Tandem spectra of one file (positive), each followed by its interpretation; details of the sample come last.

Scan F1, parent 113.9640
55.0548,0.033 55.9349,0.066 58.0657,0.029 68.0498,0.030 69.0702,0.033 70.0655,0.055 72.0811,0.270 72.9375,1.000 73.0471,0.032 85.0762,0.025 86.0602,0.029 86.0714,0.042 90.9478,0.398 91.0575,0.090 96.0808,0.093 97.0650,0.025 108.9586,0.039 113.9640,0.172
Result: Likely iron adduct ion: FeC2H4NO+. Estimated probability 0.97. Retention time: 0.6 min.

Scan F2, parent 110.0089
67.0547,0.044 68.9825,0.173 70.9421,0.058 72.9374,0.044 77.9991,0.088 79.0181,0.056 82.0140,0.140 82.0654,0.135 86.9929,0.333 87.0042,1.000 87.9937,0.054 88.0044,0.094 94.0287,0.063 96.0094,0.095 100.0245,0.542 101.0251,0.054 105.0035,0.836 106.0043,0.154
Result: Likely magnesium adduct ion: MgC3H4NO2+. Estimated probability 0.83. Retention time: 0.8 min.

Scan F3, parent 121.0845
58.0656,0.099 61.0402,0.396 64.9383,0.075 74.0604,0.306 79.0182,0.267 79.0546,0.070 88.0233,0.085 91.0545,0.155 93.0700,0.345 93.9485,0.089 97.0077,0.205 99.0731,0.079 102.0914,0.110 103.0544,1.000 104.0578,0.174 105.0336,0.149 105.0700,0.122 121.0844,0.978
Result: Ion formula probably C8H10N+. The selected precursor is its M+1 isotope peak. Retention time: 0.6 min.

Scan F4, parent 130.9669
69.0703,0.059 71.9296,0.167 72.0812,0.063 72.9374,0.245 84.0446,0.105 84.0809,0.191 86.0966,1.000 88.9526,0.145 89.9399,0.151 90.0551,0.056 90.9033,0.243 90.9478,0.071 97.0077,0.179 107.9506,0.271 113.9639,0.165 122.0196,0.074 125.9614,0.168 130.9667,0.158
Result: Likely iron adduct ion: FeC2H5NO2+. Estimated probability 0.97. Retention time: 0.8 min.

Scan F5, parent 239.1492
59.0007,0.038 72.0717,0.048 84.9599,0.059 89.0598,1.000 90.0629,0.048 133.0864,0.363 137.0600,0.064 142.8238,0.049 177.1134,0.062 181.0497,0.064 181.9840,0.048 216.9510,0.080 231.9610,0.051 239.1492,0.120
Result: Likely pentaethylene glycol, OCCOCCOCCOCCOCCO (C10H22O6, [M+H]+). Class: Organooxygen compounds. Estimated probability 0.83. Retention time: 0.9 min.
Possible structures for C10H22O6 [M+H]+ (probability): pentaethylene glycol, OCCOCCOCCOCCOCCO 83%; other 17%

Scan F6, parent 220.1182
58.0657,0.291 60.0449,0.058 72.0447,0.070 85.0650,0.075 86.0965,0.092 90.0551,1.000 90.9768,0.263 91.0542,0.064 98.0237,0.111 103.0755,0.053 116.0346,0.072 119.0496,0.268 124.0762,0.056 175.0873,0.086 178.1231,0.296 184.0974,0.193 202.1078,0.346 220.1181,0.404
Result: Mass differences fit H2O to 202.1078, 2 H2O to 184.0974, C6H10O5 to 58.0657. Likely pantothenic acid, CC(C)(CO)C(O)C(=O)NCCC(=O)O (C9H17NO5, [M+H]+). Estimated probability 0.85. Retention time: 0.6 min.
Possible structures for C9H17NO5 [M+H]+ (probability): pantothenic acid, CC(C)(CO)C(O)C(=O)NCCC(=O)O 85%; other 15%

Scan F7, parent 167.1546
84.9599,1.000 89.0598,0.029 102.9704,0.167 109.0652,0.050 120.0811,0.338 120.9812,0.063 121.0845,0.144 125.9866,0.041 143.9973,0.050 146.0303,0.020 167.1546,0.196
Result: Ion formula probably C10H19N2+. This spectrum alone may not be enough to confirm it. Some main peaks are unassigned, so the spectrum may be mixed. Retention time: 0.6 min.

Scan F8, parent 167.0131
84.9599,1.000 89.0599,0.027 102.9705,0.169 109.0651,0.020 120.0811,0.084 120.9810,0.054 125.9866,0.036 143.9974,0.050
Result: Likely calcium adduct ion: CaC5H7N2O2+. Estimated probability 0.86. Retention time: 0.8 min.

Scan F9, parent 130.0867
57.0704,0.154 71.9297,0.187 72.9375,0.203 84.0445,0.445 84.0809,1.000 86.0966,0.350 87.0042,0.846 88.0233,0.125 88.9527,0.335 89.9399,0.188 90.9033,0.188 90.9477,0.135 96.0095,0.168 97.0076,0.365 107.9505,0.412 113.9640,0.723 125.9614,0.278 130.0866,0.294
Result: Mass differences fit CO2 to 86.0966, CH2O2 to 84.0809, C2H6O to 84.0445. C6H12NO2+; most likely C6H11NO2 as [M+H]+. No structure assigned. Some main peaks are unassigned, so the spectrum may be mixed. Retention time: 0.7 min.

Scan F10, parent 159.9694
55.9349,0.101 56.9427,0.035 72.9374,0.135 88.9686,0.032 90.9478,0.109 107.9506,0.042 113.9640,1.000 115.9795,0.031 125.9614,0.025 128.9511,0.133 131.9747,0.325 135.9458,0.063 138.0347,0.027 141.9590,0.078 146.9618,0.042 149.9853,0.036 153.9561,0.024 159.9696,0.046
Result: Reads as inorganic or metal-containing ion. Estimated probability 0.80. Retention time: 0.8 min.

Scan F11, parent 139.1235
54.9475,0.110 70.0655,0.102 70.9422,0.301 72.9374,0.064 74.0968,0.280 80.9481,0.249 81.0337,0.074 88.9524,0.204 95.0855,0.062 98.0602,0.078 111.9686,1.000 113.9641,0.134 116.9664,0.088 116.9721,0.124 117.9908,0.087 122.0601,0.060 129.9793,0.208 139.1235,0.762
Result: Ion formula probably C8H15N2+. This spectrum alone may not be enough to confirm it. Some main peaks are unassigned, so the spectrum may be mixed. Retention time: 0.6 min.

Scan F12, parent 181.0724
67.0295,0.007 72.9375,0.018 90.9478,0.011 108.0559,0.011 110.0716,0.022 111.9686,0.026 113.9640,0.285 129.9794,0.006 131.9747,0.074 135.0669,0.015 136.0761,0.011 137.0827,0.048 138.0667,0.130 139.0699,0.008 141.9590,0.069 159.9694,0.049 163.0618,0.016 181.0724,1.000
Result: Mass differences fit HNCO to 138.0667, CO2 to 137.0827. The ion is C7H9N4O2+. Retention time: 0.6 min.

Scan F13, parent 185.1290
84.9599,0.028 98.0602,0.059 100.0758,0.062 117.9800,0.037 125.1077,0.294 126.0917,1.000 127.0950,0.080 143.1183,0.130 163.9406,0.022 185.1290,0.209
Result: Mass differences fit C2H2O to 143.1183, C2H4O2 to 125.1077. C9H17N2O2+; most likely C9H16N2O2 as [M+H]+. No structure assigned. Estimated probability 0.88. Retention time: 0.7 min.
Possible structures for C9H16N2O2 [M+H]+ (probability): N-[3-(2-oxopyrrolidin-1-yl)propyl]acetamide, CC(=O)NCCCN1CCCC1=O 44%; other 56%

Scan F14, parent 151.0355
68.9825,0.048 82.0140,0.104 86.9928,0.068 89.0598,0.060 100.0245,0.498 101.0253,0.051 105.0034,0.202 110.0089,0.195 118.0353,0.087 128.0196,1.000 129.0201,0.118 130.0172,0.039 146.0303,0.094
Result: Likely magnesium adduct ion: MgC5H7N2O2+. Estimated probability 0.79. Retention time: 0.9 min.

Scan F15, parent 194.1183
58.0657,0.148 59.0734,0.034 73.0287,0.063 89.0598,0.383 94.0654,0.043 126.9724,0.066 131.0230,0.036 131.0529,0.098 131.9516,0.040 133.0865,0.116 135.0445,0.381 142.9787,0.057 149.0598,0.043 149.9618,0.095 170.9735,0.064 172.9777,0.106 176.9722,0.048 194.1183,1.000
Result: Mass differences fit C2H7N to 149.0598, C3H9N to 135.0445. C11H16NO2+; most likely C11H15NO2 as [M+H]+. No structure assigned. A better scan would help confirm this. Estimated probability 0.77. Retention time: 0.6 min.
